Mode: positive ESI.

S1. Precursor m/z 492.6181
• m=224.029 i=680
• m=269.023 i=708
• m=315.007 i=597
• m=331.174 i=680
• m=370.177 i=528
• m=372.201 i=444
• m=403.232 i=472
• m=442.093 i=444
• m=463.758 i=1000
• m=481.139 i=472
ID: Formula: undetermined. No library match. The spectrum may be mixed. RT = 8.8 min Collision energy 15.

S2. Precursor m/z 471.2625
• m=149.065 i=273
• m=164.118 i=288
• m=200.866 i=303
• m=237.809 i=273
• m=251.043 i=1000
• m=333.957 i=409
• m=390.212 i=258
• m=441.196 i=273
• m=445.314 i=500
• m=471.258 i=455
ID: Formula: undetermined. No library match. The spectrum may be mixed. RT = 9.0 min Collision energy 15.

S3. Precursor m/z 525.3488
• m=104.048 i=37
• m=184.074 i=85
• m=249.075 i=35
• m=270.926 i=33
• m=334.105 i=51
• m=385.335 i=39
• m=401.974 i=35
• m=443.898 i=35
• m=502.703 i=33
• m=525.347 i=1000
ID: Formula: undetermined. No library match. RT = 9.3 min Collision energy 15.

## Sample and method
Mass spectrometer: Waters SYNAPT G2-S
